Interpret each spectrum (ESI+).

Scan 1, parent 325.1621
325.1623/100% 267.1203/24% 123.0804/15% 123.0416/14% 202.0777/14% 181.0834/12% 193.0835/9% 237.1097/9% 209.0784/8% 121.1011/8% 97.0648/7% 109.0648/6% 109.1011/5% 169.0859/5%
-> C15H26NaO6+; most likely C15H26O6 as [M+Na]+. No structure assigned. Eluted at 14.2 min.
Peaks:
325.1623: precursor
267.1203: C12H20NaO5+
237.1097: C11H18NaO4+
209.0784: C9H14NaO4+
193.0835: C9H14NaO3+
181.0834: C8H14NaO3+
169.0859: C9H13O3+
123.0416: C5H8NaO2+
109.1011: C8H13+
109.0648: C7H9O+
97.0648: C6H9O+

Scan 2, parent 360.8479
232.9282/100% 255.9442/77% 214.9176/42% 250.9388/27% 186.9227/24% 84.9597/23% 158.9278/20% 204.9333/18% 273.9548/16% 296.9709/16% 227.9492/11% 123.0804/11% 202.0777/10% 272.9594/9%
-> Likely inorganic or metal-containing ion. Eluted at 14.3 min.

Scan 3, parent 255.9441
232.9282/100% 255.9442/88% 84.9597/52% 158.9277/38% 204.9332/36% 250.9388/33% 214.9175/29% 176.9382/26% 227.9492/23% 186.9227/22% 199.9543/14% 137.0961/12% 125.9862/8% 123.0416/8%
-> Likely inorganic or metal-containing ion. Eluted at 14.3 min.

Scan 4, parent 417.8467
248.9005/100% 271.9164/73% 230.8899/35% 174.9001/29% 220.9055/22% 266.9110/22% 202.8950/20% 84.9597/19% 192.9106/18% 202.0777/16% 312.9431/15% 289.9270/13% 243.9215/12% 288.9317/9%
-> Likely inorganic or metal-containing ion. Eluted at 14.3 min.

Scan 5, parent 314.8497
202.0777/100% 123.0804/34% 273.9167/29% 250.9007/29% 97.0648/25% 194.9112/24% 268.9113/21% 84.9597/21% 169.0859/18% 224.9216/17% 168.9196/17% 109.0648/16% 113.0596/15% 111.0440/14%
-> Small ions: 113.0596 C6H9O2+, 111.0440 C6H7O2+, 109.0648 C7H9O+, 97.0648 C6H9O+. Formula: undetermined. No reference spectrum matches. Eluted at 14.3 min.

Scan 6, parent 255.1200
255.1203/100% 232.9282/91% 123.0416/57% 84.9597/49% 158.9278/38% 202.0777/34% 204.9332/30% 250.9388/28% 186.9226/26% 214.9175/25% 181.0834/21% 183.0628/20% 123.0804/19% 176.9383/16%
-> Best ion formula, uncertain: C11H20NaO5+. The call may need more than this one scan. Much of the strong signal is not assigned to this ion. Eluted at 14.3 min.

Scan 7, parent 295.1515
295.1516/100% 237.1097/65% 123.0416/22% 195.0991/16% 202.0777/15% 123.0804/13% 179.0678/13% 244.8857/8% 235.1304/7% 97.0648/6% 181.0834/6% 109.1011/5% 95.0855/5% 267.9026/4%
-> C14H24NaO5+; most likely C14H24O5 as [M+Na]+. No structure assigned. Eluted at 14.3 min.
Peaks:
295.1516: precursor
237.1097: C11H18NaO4+
235.1304: C12H20NaO3+
195.0991: C9H16NaO3+
181.0834: C8H14NaO3+
179.0678: C8H12NaO3+
123.0416: C5H8NaO2+
109.1011: C8H13+
97.0648: C6H9O+
95.0855: C7H11+

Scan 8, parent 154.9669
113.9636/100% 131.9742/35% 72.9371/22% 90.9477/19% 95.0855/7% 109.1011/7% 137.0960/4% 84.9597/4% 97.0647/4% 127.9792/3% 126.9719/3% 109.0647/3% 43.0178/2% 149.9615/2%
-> Likely inorganic or metal-containing ion. Eluted at 14.3 min.

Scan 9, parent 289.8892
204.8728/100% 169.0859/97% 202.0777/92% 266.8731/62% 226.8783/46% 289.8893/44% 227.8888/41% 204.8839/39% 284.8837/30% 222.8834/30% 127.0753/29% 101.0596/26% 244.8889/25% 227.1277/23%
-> Formula: undetermined. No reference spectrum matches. Eluted at 14.3 min.

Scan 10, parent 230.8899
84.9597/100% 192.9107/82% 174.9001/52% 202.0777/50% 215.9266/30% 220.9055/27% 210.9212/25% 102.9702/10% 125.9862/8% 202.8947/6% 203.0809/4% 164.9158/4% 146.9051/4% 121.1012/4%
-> Likely inorganic or metal-containing ion. Eluted at 14.3 min.

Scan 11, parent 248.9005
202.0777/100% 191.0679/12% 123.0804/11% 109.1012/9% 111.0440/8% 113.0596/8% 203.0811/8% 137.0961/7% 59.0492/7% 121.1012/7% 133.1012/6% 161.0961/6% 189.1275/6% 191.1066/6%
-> Formula: undetermined. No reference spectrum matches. Eluted at 14.3 min.

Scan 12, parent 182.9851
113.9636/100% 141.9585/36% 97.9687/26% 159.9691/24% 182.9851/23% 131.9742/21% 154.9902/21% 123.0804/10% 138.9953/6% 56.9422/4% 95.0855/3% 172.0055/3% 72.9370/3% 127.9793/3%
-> Likely inorganic or metal-containing ion. Eluted at 14.3 min.

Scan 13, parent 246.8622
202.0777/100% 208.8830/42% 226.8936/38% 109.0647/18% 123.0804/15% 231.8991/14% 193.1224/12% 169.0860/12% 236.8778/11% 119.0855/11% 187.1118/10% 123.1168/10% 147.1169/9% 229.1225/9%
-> Formula: undetermined. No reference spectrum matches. Eluted at 14.4 min.

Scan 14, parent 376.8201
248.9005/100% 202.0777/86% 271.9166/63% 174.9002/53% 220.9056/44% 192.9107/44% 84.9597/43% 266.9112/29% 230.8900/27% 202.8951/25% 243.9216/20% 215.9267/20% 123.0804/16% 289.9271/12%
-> Likely inorganic or metal-containing ion. Eluted at 14.4 min.

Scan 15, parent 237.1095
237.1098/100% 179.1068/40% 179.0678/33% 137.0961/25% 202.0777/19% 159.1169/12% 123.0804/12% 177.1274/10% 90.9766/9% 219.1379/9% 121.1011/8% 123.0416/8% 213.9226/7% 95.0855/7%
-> Best ion formula, uncertain: C11H18NaO4+. The call may need more than this one scan. Eluted at 14.4 min.
Peaks:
237.1098: precursor
179.1068: C11H15O2+
179.0678: C8H12NaO3+
123.0416: C5H8NaO2+
95.0855: C7H11+

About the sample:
Mass spectrometer: Orbitrap Exploris 120
Method: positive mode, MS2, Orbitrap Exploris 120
Run type: blank
Study: DOM Interlab LCMS Study - Lab 19
Keywords: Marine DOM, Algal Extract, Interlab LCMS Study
